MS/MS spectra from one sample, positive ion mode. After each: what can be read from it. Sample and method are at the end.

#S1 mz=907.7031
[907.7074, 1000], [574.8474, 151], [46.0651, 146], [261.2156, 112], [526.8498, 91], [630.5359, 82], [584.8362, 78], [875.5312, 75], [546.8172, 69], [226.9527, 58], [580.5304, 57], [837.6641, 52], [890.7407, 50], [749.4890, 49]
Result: By mass alone: 46.0651 C2H8N+. Elutes at 17.1 min.

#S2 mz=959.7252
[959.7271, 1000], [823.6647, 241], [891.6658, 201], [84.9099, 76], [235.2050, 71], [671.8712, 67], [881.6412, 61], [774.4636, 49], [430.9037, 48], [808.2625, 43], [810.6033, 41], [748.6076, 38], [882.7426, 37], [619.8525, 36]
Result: Neutral losses: C5H8 to 891.6658. Elutes at 17.2 min.

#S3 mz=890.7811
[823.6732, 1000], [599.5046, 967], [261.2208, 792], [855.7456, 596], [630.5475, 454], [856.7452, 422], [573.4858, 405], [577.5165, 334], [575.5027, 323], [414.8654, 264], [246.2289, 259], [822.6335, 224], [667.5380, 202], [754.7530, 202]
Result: Neutral losses: H2O + NH3 to 855.7456. Elutes at 17.2 min.

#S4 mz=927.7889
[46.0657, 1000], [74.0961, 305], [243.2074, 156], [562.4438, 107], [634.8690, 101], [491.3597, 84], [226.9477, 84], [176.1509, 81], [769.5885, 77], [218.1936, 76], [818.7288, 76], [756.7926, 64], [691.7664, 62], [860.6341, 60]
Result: By mass alone: 74.0961 C4H12N+, 46.0657 C2H8N+. Elutes at 17.3 min.

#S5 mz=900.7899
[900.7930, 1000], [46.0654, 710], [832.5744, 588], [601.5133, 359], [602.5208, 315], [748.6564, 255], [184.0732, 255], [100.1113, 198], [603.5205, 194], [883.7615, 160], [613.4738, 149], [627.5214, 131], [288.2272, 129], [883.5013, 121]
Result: Neutral losses: NH3 to 883.7615. By mass alone: 100.1113 C6H14N+, 46.0654 C2H8N+. Elutes at 17.3 min.

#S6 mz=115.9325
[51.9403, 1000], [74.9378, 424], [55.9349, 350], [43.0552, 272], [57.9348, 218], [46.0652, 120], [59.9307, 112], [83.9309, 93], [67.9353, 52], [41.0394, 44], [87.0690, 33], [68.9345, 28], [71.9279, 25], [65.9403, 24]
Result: Not annotated. Elutes at 17.3 min.

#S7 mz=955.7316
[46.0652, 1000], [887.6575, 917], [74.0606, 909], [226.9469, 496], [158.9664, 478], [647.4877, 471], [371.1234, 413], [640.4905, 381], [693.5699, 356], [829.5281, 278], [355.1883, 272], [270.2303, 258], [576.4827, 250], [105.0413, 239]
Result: By mass alone: 74.0606 C3H8NO+, 46.0652 C2H8N+. Elutes at 17.3 min.

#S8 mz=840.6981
[840.6968, 1000] C46H96N3NaO6P+ (precursor), [184.0724, 167], [102.0533, 158], [90.9771, 144], [519.4277, 122], [749.6260, 108] C43H87N2NaO4P+ loss of C3H9NO2, [422.2388, 92], [337.2635, 89], [318.2094, 78], [441.2271, 60], [502.8559, 59], [104.1058, 55] C5H14NO+, [677.7125, 53], [793.4362, 51]
Result: Ion formula probably C46H96N3NaO6P+. Another ion of the same compound would help confirm this. Confidence 0.51. Elutes at 17.4 min.

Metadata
Species: Homo sapiens
Acquired on: 6545 Q-TOF LC/MS
This injection: method: reversed-phase LC; dose: 5 uL injection
Study: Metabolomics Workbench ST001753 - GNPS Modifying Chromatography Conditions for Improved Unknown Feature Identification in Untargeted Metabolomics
